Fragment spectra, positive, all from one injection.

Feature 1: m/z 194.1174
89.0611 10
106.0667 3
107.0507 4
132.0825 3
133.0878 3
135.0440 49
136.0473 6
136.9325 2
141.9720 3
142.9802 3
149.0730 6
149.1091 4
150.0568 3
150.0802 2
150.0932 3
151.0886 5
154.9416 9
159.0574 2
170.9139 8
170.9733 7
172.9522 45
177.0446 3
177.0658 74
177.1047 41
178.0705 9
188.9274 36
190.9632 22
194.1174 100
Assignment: The ion is C11H16NO2+. Some main peaks are unassigned, so the spectrum may be mixed. Eluted at 73 s.

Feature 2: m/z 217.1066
83.0497 14 C5H7O+ (C5H10O4 lost)
85.0662 3
87.0453 4
89.0245 2
89.0602 10 C4H9O2+ (C6H8O3 lost)
101.0600 12 C5H9O2+ (C5H8O3 lost)
111.0443 50 C6H7O2+ (C4H10O3 lost)
112.0489 4
114.0926 2
127.0755 5 C7H11O2+ (C3H6O3 lost)
129.0546 24 C6H9O3+ (C4H8O2 lost)
154.9437 3
155.0702 100
156.0757 9
172.9525 21
173.0809 74 C8H13O4+ (C2H4O lost)
174.0844 7
190.9636 12
193.9506 3
194.9434 37
195.9454 4
199.0967 7 C10H15O4+ (H2O lost)
201.0661 5
212.9571 4
217.1062 95 C10H17O5+ precursor
Assignment: Tentatively Lactone G (AA-DEG), O=C1CCCCC(=O)OCCOCCO1 (C10H16O5, [M+H]+). Confidence 0.62. Eluted at 78 s.
Structure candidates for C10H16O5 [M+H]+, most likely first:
  0.62 Lactone G (AA-DEG), O=C1CCCCC(=O)OCCOCCO1
  0.38 not listed

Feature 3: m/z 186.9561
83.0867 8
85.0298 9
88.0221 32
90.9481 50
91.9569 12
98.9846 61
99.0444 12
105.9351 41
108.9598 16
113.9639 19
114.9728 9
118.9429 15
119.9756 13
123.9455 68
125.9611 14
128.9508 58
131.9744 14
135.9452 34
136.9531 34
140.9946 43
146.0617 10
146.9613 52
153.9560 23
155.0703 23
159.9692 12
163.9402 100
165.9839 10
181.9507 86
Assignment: Reads as inorganic or metal-containing ion. Confidence 0.80. Eluted at 76 s.

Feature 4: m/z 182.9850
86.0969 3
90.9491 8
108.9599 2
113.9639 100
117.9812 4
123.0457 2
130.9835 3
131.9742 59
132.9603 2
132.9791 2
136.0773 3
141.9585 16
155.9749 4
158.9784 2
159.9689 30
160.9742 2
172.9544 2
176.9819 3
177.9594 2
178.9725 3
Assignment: Reads as inorganic or metal-containing ion. Confidence 0.80. Eluted at 77 s.

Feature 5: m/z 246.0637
111.0457 4
114.0916 100 C6H12NO+ (C4HKN2O lost)
115.0949 13
124.0870 9 C6H10N3+ (C4H3KO2 lost)
149.0730 4
155.0724 3
158.1196 19
159.1234 5
188.0733 4
203.0258 7
214.0620 4
221.0352 3
224.9277 6
246.0640 39 C10H13KN3O2+ precursor
Assignment: Tentative composition C10H13KN3O2+. Another ion of the same compound would help confirm this. Confidence 0.81. Eluted at 73 s.

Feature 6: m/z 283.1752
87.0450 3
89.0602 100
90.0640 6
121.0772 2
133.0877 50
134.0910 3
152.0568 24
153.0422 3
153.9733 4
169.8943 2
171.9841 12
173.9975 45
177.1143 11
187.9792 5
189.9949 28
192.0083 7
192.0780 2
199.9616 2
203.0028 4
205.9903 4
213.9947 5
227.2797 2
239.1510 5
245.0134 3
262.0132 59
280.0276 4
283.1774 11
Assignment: The ion is C12H27O7+. A better scan would help confirm this. Some main peaks are unassigned, so the spectrum may be mixed. Eluted at 73 s.

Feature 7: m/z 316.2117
84.0818 2
85.0659 3
86.0976 2
99.0454 1
102.0917 23 C5H12NO+
115.0400 2
123.0927 1
123.1185 6
144.0670 1
159.0652 20 C7H11O4+ (C9H19NO lost)
176.0942 18
216.1229 72 C10H18NO4+ (C6H12O lost)
217.1258 11
294.8706 2
316.2112 100 C16H30NO5+ precursor
Assignment: Tentatively COC(=O)CCC(=O)OCCN1C(C)(C)CC(O)CC1(C)C (C16H29NO5, [M+H]+). Confidence 0.64. Eluted at 79 s.
Structure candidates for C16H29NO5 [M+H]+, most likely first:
  0.64 COC(=O)CCC(=O)OCCN1C(C)(C)CC(O)CC1(C)C
  0.06 C=C(CC(=O)OC)OOCCN1C(C)(C)CC(O)CC1(C)C
  0.03 COC(=O)CCC(=O)OCCN1C(C)(C)CCC(O)C1(C)C
  0.27 not listed

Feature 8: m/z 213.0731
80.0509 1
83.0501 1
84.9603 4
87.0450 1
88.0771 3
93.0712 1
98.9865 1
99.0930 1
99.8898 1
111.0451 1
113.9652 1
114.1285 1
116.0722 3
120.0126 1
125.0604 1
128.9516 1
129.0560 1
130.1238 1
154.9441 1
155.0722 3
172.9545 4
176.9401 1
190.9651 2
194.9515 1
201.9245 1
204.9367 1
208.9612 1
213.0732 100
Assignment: Tentative composition C8H14NaO5+. A better scan would help confirm this. Eluted at 72 s.

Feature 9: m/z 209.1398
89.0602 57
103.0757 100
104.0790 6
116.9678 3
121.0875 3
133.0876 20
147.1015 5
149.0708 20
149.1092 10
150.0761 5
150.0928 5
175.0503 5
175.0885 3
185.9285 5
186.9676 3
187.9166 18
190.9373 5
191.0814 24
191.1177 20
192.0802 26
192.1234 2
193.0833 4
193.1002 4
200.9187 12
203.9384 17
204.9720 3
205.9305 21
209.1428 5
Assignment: [M+H]+ of C9H20O5, probably COCCOCCOCCOCCO. Some main peaks are unassigned, so the spectrum may be mixed. Eluted at 76 s.

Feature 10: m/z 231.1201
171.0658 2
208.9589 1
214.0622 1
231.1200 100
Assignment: Tentative composition C9H20NaO5+. A better scan would help confirm this. Eluted at 75 s.

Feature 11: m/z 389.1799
83.0505 6
111.0456 15
127.0769 6
129.0561 6
149.0233 100 C8H5O3+
155.0702 91
156.0740 8
167.0339 11 C8H7O4+
173.0807 29 C8H13O4+
217.1070 19 C10H17O5+ (C8H12O4 lost)
345.1611 5
389.1801 35 C18H29O9+ precursor
Assignment: Tentatively 1,4,7,14,17-pentaoxacyclotricosane-8,13,18,23-tetrone, O=C1CCCCC(=O)OCCOC(=O)CCCCC(=O)OCCOCCO1 (C18H28O9, [M+H]+). Confidence 0.65. Eluted at 75 s.
Structure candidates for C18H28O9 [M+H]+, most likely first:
  0.65 1,4,7,14,17-pentaoxacyclotricosane-8,13,18,23-tetrone, O=C1CCCCC(=O)OCCOC(=O)CCCCC(=O)OCCOCCO1
  0.35 not listed

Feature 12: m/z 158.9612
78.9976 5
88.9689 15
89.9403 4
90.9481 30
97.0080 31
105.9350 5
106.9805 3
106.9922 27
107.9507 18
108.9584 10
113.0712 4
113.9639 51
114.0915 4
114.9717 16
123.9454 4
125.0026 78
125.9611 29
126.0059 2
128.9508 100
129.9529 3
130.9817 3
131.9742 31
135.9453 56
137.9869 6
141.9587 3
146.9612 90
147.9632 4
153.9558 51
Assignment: Reads as inorganic or metal-containing ion. Confidence 0.80. Eluted at 72 s.

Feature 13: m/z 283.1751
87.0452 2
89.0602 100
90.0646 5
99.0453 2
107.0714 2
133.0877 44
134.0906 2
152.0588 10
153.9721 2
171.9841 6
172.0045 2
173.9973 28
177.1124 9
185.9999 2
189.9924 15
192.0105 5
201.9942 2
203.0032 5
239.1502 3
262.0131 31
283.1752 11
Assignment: Tentatively Hexaethylene glycol, OCCOCCOCCOCCOCCOCCO (C12H26O7, [M+H]+). Some main peaks are unassigned, so the spectrum may be mixed. Eluted at 79 s.

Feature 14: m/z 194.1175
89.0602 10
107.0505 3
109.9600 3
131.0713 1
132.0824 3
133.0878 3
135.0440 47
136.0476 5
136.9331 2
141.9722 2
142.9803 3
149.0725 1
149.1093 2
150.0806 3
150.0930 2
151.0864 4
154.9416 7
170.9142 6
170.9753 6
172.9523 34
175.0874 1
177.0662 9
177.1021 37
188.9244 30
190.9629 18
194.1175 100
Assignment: The ion is C11H16NO2+. Eluted at 79 s.

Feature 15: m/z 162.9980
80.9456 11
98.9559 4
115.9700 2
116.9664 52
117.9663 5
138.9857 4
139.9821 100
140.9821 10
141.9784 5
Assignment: Reads as inorganic or metal-containing ion. Confidence 0.80. Eluted at 75 s.

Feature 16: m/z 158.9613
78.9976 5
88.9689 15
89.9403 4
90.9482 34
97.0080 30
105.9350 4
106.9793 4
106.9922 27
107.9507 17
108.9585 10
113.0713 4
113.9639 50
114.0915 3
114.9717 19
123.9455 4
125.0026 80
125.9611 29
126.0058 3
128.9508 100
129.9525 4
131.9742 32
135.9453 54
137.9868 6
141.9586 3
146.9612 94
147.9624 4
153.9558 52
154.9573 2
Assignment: Reads as inorganic or metal-containing ion. Confidence 0.80. Eluted at 78 s.

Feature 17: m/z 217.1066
83.0497 11 C5H7O+ (C5H10O4 lost)
85.0661 4
87.0454 4
89.0245 2
89.0612 8
101.0612 11
111.0443 44 C6H7O2+ (C4H10O3 lost)
112.0491 4
113.0609 3
127.0757 5 C7H11O2+ (C3H6O3 lost)
129.0547 22 C6H9O3+ (C4H8O2 lost)
130.0589 2
147.0665 2
154.9418 5
155.0702 88
156.0734 10
172.9523 26
173.0807 69 C8H13O4+ (C2H4O lost)
174.0843 7
190.9636 11
193.9495 2
194.9436 32
195.9458 4
199.0967 8 C10H15O4+ (H2O lost)
201.0682 3
212.9545 4
217.1063 100 C10H17O5+ precursor
Assignment: Tentatively Lactone G (AA-DEG), O=C1CCCCC(=O)OCCOCCO1 (C10H16O5, [M+H]+). A better scan would help confirm this. Confidence 0.69. Eluted at 72 s.
Structure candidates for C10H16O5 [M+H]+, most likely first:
  0.69 Lactone G (AA-DEG), O=C1CCCCC(=O)OCCOCCO1
  0.31 not listed

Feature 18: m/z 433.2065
83.0497 6 C5H7O+
101.0601 2
111.0443 13 C6H7O2+
127.0755 4 C7H11O2+
129.0547 5 C6H9O3+
155.0702 100
156.0735 10
173.0807 20 C8H13O4+
174.0838 2
217.1068 16 C10H17O5+
218.1102 2
261.1329 3
345.1538 2
389.1801 9 C18H29O9+ (C2H4O lost)
390.1837 2
433.2065 38 C20H33O10+ precursor
Assignment: Tentatively 1,4,7,14,17,20-hexaoxacyclohexacosane-8,13,21,26-tetrone, O=C1CCCCC(=O)OCCOCCOC(=O)CCCCC(=O)OCCOCCO1 (C20H32O10, [M+H]+). Confidence 0.67. Eluted at 76 s.
Structure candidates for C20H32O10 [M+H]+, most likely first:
  0.67 1,4,7,14,17,20-hexaoxacyclohexacosane-8,13,21,26-tetrone, O=C1CCCCC(=O)OCCOCCOC(=O)CCCCC(=O)OCCOCCO1
  0.33 not listed

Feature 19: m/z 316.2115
84.0458 2
84.0819 3
85.0656 6 C5H9O+
86.0975 3
99.0453 3
102.0916 17 C5H12NO+
115.0403 3
123.0930 3
123.1185 8
128.1071 2
130.9241 2
132.1027 2
159.0674 17 C10H9NO+•
176.0921 20 C7H14NO4+ (C9H16O lost)
192.2372 2
216.1228 71 C10H18NO4+ (C6H12O lost)
217.1293 9
316.2114 100 C16H30NO5+ precursor
Assignment: Tentatively COC(=O)CCC(=O)OCCN1C(C)(C)CC(O)CC1(C)C (C16H29NO5, [M+H]+). Confidence 0.64. Eluted at 73 s.
Structure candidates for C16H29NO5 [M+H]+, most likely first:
  0.64 COC(=O)CCC(=O)OCCN1C(C)(C)CC(O)CC1(C)C
  0.06 C=C(CC(=O)OC)OOCCN1C(C)(C)CC(O)CC1(C)C
  0.03 COC(=O)CCC(=O)OCCN1C(C)(C)CCC(O)C1(C)C
  0.27 not listed

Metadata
Sample origin: Homo sapiens
Acquired on: Q Exactive
Study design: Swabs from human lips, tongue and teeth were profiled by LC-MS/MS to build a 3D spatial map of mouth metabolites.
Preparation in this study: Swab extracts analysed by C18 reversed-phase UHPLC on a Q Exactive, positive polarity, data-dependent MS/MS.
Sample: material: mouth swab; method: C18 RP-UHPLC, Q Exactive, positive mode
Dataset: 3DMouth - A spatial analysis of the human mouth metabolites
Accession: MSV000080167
